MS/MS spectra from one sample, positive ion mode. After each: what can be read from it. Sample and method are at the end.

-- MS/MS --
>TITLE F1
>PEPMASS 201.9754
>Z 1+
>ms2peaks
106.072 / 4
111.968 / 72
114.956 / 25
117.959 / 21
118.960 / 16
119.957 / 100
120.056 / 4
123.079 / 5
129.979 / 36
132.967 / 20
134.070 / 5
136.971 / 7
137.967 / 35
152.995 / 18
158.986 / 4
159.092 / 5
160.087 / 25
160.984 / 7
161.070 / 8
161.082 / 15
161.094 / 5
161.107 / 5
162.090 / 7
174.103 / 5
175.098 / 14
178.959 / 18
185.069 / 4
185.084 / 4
Reads as inorganic or metal-containing ion. Estimated probability 0.80. Observed at 558 s.

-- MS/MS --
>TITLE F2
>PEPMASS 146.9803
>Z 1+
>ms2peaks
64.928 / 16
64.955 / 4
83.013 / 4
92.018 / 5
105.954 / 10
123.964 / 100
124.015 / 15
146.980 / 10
Reads as inorganic or metal-containing ion. A better scan would help confirm this. Estimated probability 0.74. Observed at 438 s.

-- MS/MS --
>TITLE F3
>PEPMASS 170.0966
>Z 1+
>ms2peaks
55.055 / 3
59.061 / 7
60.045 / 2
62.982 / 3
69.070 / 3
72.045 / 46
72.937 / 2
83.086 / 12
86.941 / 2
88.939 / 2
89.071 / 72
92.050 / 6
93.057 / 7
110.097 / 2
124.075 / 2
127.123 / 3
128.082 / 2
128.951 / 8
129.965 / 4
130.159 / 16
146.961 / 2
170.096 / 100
The ion is C12H12N+. Much of the strong signal is not assigned to this ion. Observed at 638 s.

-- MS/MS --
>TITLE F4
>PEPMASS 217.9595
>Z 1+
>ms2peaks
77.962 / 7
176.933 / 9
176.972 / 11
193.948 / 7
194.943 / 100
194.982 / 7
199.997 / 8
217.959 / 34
Reads as inorganic or metal-containing ion. Estimated probability 0.80. Observed at 92 s.

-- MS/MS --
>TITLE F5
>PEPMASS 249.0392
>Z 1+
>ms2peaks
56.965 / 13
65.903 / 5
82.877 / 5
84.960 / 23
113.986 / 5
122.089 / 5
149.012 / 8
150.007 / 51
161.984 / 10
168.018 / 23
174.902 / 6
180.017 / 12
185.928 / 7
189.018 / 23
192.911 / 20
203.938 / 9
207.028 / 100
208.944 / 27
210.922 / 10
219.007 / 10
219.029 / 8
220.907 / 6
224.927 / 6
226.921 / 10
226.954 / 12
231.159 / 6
Reads as metal adduct ion. Estimated probability 0.50. Observed at 18 s.

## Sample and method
Source given for the study: food fermentation metagenome
Mass spectrometer: Q Exactive
Preparation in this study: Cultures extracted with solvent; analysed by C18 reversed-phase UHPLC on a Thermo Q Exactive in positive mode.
Sample metadata: method: C18 RP-UHPLC positive, Q Exactive
Dataset: cheese cultures - Jan 2018
Tags: cheese, bacteria, fungi, untargeted
MassIVE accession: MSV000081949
